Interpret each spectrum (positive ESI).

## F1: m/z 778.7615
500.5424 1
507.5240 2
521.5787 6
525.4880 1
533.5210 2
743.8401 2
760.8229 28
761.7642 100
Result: Ion formula probably C50H100NO4+. Eluted at 28.7 min.

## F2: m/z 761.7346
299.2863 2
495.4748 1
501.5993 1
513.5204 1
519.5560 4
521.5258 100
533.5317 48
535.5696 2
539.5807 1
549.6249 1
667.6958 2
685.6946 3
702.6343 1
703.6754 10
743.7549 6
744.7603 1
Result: Ion formula probably C50H97O4+. Eluted at 28.7 min.
Fragment ions: m/z 521.5258 C35H69O2+

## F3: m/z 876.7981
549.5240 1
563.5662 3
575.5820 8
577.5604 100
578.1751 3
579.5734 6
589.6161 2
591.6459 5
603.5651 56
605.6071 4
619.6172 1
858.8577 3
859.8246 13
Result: Ion formula probably C55H106NO6+. This scan alone may not settle the call. Eluted at 28.7 min.

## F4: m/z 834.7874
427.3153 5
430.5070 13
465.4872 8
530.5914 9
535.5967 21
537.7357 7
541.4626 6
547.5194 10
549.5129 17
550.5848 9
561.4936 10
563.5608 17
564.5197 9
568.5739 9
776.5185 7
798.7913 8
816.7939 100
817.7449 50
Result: Ion formula probably C53H104NO5+. Eluted at 28.7 min.

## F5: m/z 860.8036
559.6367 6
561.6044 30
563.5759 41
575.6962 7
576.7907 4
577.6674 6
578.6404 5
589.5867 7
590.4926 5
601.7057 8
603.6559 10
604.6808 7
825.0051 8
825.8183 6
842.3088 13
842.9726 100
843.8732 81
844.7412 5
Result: Ion formula probably C55H106NO5+. Another ion of the same compound would help confirm this. Eluted at 28.8 min.

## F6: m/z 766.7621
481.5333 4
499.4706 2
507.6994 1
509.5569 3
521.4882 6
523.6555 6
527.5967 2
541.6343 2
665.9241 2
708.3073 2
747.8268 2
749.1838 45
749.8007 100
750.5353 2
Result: Ion formula probably C49H100NO4+. This scan alone may not settle the call. Some main peaks are unassigned, so the spectrum may be mixed. Eluted at 28.9 min.

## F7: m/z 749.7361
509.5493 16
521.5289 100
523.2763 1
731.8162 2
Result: Ion formula probably C49H97O4+. Eluted at 28.9 min.
Fragment ions: m/z 521.5289 C35H69O2+

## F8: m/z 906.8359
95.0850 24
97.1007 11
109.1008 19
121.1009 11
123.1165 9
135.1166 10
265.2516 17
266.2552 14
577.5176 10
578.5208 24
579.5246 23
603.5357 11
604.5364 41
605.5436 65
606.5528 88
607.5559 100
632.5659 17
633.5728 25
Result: Ion formula probably C57H110NO6+. The selected precursor is its M+2 isotope peak. Eluted at 28.9 min.

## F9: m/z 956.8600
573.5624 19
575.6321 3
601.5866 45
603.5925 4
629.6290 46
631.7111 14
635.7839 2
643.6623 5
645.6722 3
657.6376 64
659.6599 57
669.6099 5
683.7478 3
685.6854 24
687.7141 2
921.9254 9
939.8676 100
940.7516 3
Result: Ion formula probably C61H114NO6+. Eluted at 28.9 min.

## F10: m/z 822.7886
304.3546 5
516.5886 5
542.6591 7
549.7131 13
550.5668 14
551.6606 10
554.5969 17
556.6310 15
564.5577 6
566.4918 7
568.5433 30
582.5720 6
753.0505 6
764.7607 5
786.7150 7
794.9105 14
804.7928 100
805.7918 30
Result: Ion formula probably C52H104NO5+. This scan alone may not settle the call. Eluted at 28.9 min.

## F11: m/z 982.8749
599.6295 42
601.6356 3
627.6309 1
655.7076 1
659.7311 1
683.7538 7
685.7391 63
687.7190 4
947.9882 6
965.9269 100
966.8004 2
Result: Ion formula probably C63H116NO6+. Eluted at 29.0 min.

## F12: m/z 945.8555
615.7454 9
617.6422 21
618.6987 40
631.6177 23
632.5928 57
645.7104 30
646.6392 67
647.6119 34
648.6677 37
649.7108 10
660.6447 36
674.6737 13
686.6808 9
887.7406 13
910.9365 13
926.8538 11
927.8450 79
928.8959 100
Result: Ion formula probably C59H113N2O6+. Another ion of the same compound would help confirm this. Eluted at 29.0 min.

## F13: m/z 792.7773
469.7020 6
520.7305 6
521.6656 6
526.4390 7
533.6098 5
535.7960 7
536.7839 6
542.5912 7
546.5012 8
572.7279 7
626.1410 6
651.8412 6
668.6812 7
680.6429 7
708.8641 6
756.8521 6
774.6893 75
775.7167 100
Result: Ion formula probably C51H102NO4+. This scan alone may not settle the call. Eluted at 29.0 min.

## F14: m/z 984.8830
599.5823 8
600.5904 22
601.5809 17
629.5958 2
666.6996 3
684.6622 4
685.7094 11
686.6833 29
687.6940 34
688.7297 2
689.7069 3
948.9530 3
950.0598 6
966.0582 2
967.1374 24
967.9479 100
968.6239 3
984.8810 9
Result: Ion formula probably C63H116NO6+. The selected precursor is its M+2 isotope peak. Eluted at 29.0 min.

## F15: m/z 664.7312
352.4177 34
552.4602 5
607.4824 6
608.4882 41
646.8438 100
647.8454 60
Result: Likely inorganic or metal-containing ion. This scan alone may not settle the call. Eluted at 29.1 min.

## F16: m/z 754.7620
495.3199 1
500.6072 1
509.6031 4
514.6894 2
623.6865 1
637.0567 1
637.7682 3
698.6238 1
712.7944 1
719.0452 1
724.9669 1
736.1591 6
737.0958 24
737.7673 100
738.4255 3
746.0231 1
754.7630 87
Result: Ion formula probably C48H100NO4+. Another ion of the same compound would help confirm this. Eluted at 29.1 min.

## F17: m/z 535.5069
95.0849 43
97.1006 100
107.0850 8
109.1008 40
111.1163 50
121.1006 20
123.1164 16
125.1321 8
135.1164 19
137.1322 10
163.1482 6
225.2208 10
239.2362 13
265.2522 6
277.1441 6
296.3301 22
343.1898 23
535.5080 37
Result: Tentative formulas, best first: C35H67O3+ (83% of fragment height). If C35H67O3+: assigned ions: 265.2522 C18H33O+, 239.2362 C16H31O+, 225.2208 C15H29O+, 163.1482 C12H19+, 137.1322 C10H17+, 135.1164 C10H15+, 125.1321 C9H17+, 123.1164 C9H15+, 121.1006 C9H13+, 111.1163 C8H15+, 109.1008 C8H13+, 107.0850 C8H11+, 97.1006 C7H13+, 95.0849 C7H11+. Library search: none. Eluted at 29.2 min.

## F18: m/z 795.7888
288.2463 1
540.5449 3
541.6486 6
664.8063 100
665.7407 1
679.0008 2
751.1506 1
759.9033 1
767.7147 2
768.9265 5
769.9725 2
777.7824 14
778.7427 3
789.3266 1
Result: Ion formula probably C50H103N2O4+. Another ion of the same compound would help confirm this. Some main peaks are unassigned, so the spectrum may be mixed. Eluted at 29.2 min.

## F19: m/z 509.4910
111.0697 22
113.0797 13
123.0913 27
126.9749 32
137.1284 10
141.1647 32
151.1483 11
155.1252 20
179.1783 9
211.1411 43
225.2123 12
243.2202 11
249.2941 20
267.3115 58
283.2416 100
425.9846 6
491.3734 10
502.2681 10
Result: Ion formula probably C33H65O3+. This scan alone may not settle the call. Some main peaks are unassigned, so the spectrum may be mixed. Eluted at 29.2 min.

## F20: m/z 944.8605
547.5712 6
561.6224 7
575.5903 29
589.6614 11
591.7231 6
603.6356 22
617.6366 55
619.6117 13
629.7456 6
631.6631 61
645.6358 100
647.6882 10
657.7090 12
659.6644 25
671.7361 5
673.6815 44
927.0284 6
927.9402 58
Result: Ion formula probably C60H114NO6+. Eluted at 29.2 min.

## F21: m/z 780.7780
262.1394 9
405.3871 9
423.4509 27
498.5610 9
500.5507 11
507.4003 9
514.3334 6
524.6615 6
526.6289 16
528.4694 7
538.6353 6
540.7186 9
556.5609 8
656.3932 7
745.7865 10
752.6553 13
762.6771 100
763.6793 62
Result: Ion formula probably C50H102NO4+. This scan alone may not settle the call. Eluted at 29.2 min.

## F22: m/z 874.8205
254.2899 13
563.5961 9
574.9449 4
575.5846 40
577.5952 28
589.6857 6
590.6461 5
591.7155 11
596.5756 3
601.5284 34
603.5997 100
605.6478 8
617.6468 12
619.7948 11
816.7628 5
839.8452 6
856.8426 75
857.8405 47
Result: Ion formula probably C56H108NO5+. This scan alone may not settle the call. Eluted at 29.3 min.

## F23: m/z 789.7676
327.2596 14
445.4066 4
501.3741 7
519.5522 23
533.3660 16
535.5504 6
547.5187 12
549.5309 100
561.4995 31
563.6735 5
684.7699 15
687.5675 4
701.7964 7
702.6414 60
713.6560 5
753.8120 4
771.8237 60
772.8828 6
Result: Ion formula probably C52H101O4+. Another ion of the same compound would help confirm this. Eluted at 29.3 min.

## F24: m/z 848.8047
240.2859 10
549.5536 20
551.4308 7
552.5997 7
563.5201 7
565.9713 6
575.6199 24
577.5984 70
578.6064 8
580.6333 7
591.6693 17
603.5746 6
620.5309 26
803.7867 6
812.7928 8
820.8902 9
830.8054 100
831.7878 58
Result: Ion formula probably C54H106NO5+. Eluted at 29.4 min.

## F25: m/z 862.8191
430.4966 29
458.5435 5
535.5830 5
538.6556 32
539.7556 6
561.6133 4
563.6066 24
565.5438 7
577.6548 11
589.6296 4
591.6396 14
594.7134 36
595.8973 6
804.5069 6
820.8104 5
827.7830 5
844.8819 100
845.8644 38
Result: Ion formula probably C55H108NO5+. Eluted at 29.4 min.

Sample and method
Source given for the study: soil microbial community
Instrument: LTQ Orbitrap Velos Pro
Preparation in this study: Soil extracted with MPLEx (chloroform/methanol/water); lipid layer analysed by reversed-phase LC-MS/MS (CSH C18, 34 min gradient) on an LTQ Orbitrap Velos Pro, positive mode, HCD and CID.
Sample metadata: method: LC-MS/MS positive mode, reversed-phase lipidomics; treatment: rewetting with water to 19% gravimetric water; time: 20 min after wet-up; material: arid grassland soil
Data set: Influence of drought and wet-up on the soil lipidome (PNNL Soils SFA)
Tags: soil lipidomics, drought, wet-up
